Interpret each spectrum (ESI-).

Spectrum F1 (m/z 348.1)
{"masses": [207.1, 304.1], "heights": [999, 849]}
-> Ion formula probably C16H18N3O4S-. This scan alone may not settle the call. tR 2007 s. Collision energy 35.

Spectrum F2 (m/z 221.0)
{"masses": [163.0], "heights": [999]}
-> The ion is C8H5Cl2O3-. The selected precursor is its M+2 isotope peak. tR 2018 s. Collision energy 35.

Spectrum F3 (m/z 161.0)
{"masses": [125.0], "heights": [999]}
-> Ion formula probably C6H3Cl2O-. This scan alone may not settle the call. tR 2017 s. Collision energy 35.

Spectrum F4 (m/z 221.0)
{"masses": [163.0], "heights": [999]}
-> Ion formula probably C8H5Cl2O3-. The selected precursor is its M+2 isotope peak. tR 2008 s. Collision energy 35.

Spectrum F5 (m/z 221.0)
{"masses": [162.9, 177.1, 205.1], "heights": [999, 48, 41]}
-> The ion is C8H5Cl2O3-. The selected precursor is its M+2 isotope peak. tR 2016 s. Collision energy 35.

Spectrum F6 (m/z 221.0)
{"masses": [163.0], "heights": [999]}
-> The ion is C8H5Cl2O3-. The selected precursor is its M+2 isotope peak. tR 2025 s. Collision energy 35.

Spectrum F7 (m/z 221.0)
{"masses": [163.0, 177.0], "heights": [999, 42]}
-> The ion is C8H5Cl2O3-. The selected precursor is its M+2 isotope peak. tR 2022 s. Collision energy 35.

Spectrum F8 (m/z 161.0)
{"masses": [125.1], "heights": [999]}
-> Ion formula probably C6H3Cl2O-. This scan alone may not settle the call. tR 2015 s. Collision energy 35.

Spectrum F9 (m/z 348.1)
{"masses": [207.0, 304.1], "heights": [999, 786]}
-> [M-H]- of C16H19N3O4S; a weak lead is Ampicillin, CC1(C)SC2C(NC(=O)C(N)c3ccccc3)C(=O)N2C1C(=O)O or something close to it. This scan alone may not settle the call. (p = 0.56). tR 2009 s. Collision energy 35.
Chance of each structure for C16H19N3O4S [M-H]-: 56% Ampicillin, CC1(C)SC2C(NC(=O)C(N)c3ccccc3)C(=O)N2C1C(=O)O; 6% CC1(C)SC2CN(NC(=O)Cc3ccccc3)C(=O)N2C1C(=O)O; 6% Penicillin T, CC1(C)SC2C(NC(=O)Cc3ccc(N)cc3)C(=O)N2C1C(=O)O; 4% cephradine, CC1=C(C(=O)O)N2C(=O)C(NC(=O)C(N)C3=CCC=CC3)C2SC1; 28% other

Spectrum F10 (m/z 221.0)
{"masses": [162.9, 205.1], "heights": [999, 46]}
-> The ion is C8H5Cl2O3-. The selected precursor is its M+2 isotope peak. tR 2011 s. Collision energy 35.

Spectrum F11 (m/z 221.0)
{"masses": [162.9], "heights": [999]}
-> Ion formula probably C8H5Cl2O3-. The selected precursor is its M+2 isotope peak. tR 2020 s. Collision energy 35.

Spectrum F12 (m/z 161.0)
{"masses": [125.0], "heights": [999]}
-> Ion formula probably C6H3Cl2O-. This scan alone may not settle the call. tR 2011 s. Collision energy 35.

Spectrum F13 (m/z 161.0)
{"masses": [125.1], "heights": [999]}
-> Ion formula probably C6H3Cl2O-. This scan alone may not settle the call. tR 2010 s. Collision energy 35.

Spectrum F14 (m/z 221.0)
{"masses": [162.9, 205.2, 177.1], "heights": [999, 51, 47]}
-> The ion is C8H5Cl2O3-. The selected precursor is its M+2 isotope peak. tR 2015 s. Collision energy 35.

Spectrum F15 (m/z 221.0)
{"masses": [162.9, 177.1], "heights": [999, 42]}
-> [M-H]- of C8H6Cl2O3; best candidate, uncertain: 2,4-Dichlorophenoxyacetic acid, O=C(O)COc1ccc(Cl)cc1Cl. Likely class: Benzene and substituted derivatives. The selected precursor is its M+2 isotope peak. (p = 0.61). tR 2013 s. Collision energy 35.

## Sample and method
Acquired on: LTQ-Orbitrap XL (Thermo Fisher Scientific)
Sample metadata: a blank or control run
Data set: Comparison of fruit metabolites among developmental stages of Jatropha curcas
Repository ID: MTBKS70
